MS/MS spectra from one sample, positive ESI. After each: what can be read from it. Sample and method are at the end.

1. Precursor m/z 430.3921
430.390(25) C25H52NO4+ precursor
325.329(4)
324.326(3)
313.301(6)
312.298(70)
311.874(6)
311.297(100) C20H39O2+
Best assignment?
[M]+ of C25H52NO4; a weak lead is bis(2-hydroxyethyl)-methyl-(2-octadecanoyloxyethyl)azanium, CCCCCCCCCCCCCCCCCC(=O)OCC[N+](C)(CCO)CCO or something close to it. RT = 8.4 min.
Structure candidates, most likely first: bis(2-hydroxyethyl)-methyl-(2-octadecanoyloxyethyl)azanium, CCCCCCCCCCCCCCCCCC(=O)OCC[N+](C)(CCO)CCO as [M]+, p=62% | 2-(2-prop-2-enoxyethoxy)ethyl octadecanoate, C=CCOCCOCCOC(=O)CCCCCCCCCCCCCCCCC as [M+NH4]+, p=4% | 2-[2-[2-(methylamino)ethoxy]ethoxy]ethyl octadecanoate, CCCCCCCCCCCCCCCCCC(=O)OCCOCCOCCNC as [M+H]+, p=3% | other, p=31%

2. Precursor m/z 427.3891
325.329(4)
324.326(24) C21H42NO+
312.297(4)
311.873(2)
311.296(100) C20H39O2+
Best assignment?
[M+H]+ of C25H50N2O3; a weak lead is carboxymethyl-dimethyl-[3-(octadecanoylamino)propyl]azanium, CCCCCCCCCCCCCCCCCC(=O)NCCC[N+](C)(C)CC(=O)[O-] or something close to it. RT = 8.4 min.
Structure candidates for C25H50N2O3 [M+H]+, most likely first: carboxymethyl-dimethyl-[3-(octadecanoylamino)propyl]azanium, CCCCCCCCCCCCCCCCCC(=O)NCCC[N+](C)(C)CC(=O)[O-], p=53% | other, p=47%

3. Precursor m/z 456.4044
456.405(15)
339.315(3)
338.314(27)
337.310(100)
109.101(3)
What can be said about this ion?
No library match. Ranked ion formulas (unconfirmed): C27H54NO4+ 0.80. RT = 8.6 min

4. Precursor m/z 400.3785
400.378(11) C24H50NO3+ precursor
313.299(3)
312.297(22)
311.294(100) C20H39O2+
Which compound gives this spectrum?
[M]+ of C24H50NO3; a weak lead is 2-hydroxyethyl-dimethyl-(2-octadecanoyloxyethyl)azanium, CCCCCCCCCCCCCCCCCC(=O)OCC[N+](C)(C)CCO or something close to it. RT = 8.6 min.
Structure candidates for C24H50NO3 [M]+, most likely first: 2-hydroxyethyl-dimethyl-(2-octadecanoyloxyethyl)azanium, CCCCCCCCCCCCCCCCCC(=O)OCC[N+](C)(C)CCO, p=59% | other, p=41%

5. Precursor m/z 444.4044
444.404(11) C26H54NO4+ precursor
313.300(2)
312.298(20)
311.295(100) C20H39O2+
Annotation?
Ion formula probably C26H54NO4+. RT = 8.8 min.
Structure candidates for C26H54NO4 [M]+, most likely first: CCCCCCCCCCCCCCCCCC(=O)OCC[N+](C)(C)CCOCCO (in silico), p=11% | other, p=89%

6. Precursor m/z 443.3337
443.333(100) C23H48NaO6+ precursor
312.296(3)
311.294(13) C20H39O2+
What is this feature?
Ion C23H48NaO6+, likely [M+Na]+ of C23H48O6; structure open. Likely class: Organooxygen compounds. Another ion of the same compound would help confirm this. RT = 9.1 min

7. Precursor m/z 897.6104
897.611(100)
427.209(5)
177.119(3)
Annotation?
Ion C44H90NaO16+, likely [M+Na]+ of C44H90O16; structure open. Likely class: Organooxygen compounds. Another ion of the same compound would help confirm this. RT = 9.3 min

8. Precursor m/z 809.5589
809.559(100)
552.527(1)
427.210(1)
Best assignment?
Ion C40H82NaO14+, likely [M+Na]+ of C40H82O14; structure open. Another ion of the same compound would help confirm this. RT = 9.3 min

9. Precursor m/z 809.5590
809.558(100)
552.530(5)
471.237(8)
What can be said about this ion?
Ion formula probably C40H82NaO14+. Another ion of the same compound would help confirm this. RT = 9.4 min

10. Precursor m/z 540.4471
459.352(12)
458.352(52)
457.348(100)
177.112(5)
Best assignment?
Composition C28H62NO8+; not identified further. A better scan would help confirm this. Much of the strong signal is not assigned to this ion. RT = 9.6 min

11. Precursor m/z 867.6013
867.602(100) C43H88NaO15+ precursor
779.424(1)
766.539(1)
133.085(1) C6H13O3+
What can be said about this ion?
[M+Na]+ of C43H88O15; a weak lead is CCCCCCCCCCCCCCCOCCOCCOCCOCCOCCOCCOCCOCCOCCOCCOCCOCCOCCOCCO or something close to it. A better scan would help confirm this. RT = 9.8 min.
Structure candidates for C43H88O15 [M+Na]+, most likely first: CCCCCCCCCCCCCCCOCCOCCOCCOCCOCCOCCOCCOCCOCCOCCOCCOCCOCCOCCO, p=52% | other, p=48%

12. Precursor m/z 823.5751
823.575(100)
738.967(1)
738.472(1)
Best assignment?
Ion formula probably C41H84NaO14+. Another ion of the same compound would help confirm this. RT = 9.8 min

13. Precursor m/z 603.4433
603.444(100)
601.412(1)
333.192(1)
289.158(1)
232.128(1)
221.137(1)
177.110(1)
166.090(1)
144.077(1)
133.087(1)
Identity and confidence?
Ion C31H64NaO9+, likely [M+Na]+ of C31H64O9; structure open. A better scan would help confirm this. RT = 10.0 min.
Structure candidates for C31H64O9 [M+Na]+, most likely first: CCCCCCCCCCCCCCCOCCOCCOCCOCCOCCOCCOCCOCCO, p=20% | CCCCCCCCCCCCCOCCOCCOCCOCCOCCOCCOCCOCCOCC, p=12% | CCCCCCCCCCCCOCC(C)OCC(C)OCC(C)OCCOCCOCCOCCOCCO, p=3% | other, p=65%

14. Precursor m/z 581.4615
579.662(29)
569.316(30)
377.211(31)
333.184(23)
283.263(100) C18H35O2+
188.103(30)
177.112(53)
166.089(35)
144.078(43)
133.085(87)
Identity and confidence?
Ion formula probably C31H65O9+. RT = 10.0 min.
Structure candidates for C31H64O9 [M+H]+, most likely first: CCCCCCCCCCCCCCCOCCOCCOCCOCCOCCOCCOCCOCCO, p=49% | other, p=51%

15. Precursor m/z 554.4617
497.277(4)
327.193(4)
311.296(8)
302.214(4)
301.210(49)
284.265(19)
283.263(100) C18H35O2+
256.234(4)
255.231(31) C16H31O2+
227.201(19) C14H27O2+
225.042(3)
200.171(7)
199.169(90) C12H23O2+
171.135(6)
133.086(5)
Which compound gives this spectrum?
Ion C29H64NO8+, likely [M+NH4]+ of C29H60O8; structure open. Likely class: Organooxygen compounds. A better scan would help confirm this. RT = 10.1 min.
Structure candidates for C29H60O8 [M+NH4]+, most likely first: CCCCCCCCCCCCCCCOCCOCCOCCOCCOCCOCCOCCO, p=49% | other, p=51%

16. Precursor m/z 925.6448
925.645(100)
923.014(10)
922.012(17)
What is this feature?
Composition C46H94NaO16+; not identified further. Another ion of the same compound would help confirm this. RT = 10.2 min

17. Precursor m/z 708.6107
708.610(46) C43H82NO6+ precursor
706.599(18)
706.380(12)
705.508(5)
705.387(4)
325.271(12) C20H37O3+
323.258(17) C20H35O3+
312.300(8)
311.293(23) C20H39O2+
310.281(30)
309.277(100) C20H37O2+
308.265(6)
307.262(30) C20H35O2+
263.237(6) C18H31O+
245.224(7) C18H29+
184.071(10)
127.110(4) C8H15O+
105.071(5) C8H9+
99.041(5)
95.086(6) C7H11+
Annotation?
Ion formula probably C43H82NO6+. RT = 10.6 min

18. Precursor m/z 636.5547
636.554(50) C39H74NO5+ precursor
634.146(4)
333.183(3)
311.290(9)
310.281(23)
309.278(87) C20H37O2+
308.266(5)
307.262(43) C20H35O2+
283.262(6) C18H35O2+
282.250(7)
281.247(45) C18H33O2+
256.235(11)
255.231(70) C16H31O2+
254.219(19)
253.216(100) C16H29O2+
221.140(3)
188.100(3)
177.113(7)
155.098(4)
151.150(3)
144.075(3)
133.086(4)
What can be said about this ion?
Ion formula probably C39H74NO5+. RT = 10.8 min

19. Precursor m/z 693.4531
693.453(100) C37H66NaO10+ precursor
691.511(8)
691.439(8)
507.354(2)
506.352(10)
505.350(29)
483.363(5)
438.214(3)
437.215(7) C21H34NaO8+
325.277(4) C20H37O3+
323.257(5)
311.292(6) C20H39O2+
309.283(3)
308.295(4)
297.278(5) C19H37O2+
283.264(4) C18H35O2+
249.109(3)
227.128(4) C12H19O4+
211.093(11) C9H16NaO4+
171.099(4) C7H16NaO3+
125.095(3)
Best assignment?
Ion formula probably C37H66NaO10+. RT = 10.9 min

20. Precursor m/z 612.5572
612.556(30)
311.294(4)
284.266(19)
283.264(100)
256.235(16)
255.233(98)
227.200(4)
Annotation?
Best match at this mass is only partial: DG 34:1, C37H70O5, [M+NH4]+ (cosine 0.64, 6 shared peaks). Formula: undetermined. RT = 11.0 min

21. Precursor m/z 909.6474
909.648(100) C46H94NaO15+ precursor
905.696(1)
133.087(2) C6H13O3+
Which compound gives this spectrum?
Ion C46H94NaO15+, likely [M+Na]+ of C46H94O15; structure open. Another ion of the same compound would help confirm this. RT = 11.1 min

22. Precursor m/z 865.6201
865.620(100) C44H90NaO14+ precursor
861.680(1)
177.113(1) C8H17O4+
133.085(1) C6H13O3+
Best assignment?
Ion formula probably C44H90NaO14+. Another ion of the same compound would help confirm this. RT = 11.1 min

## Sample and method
Species named by the depositors: Homo sapiens
MS platform: maXis
Sample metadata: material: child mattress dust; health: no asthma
Data set: Mattress Dust
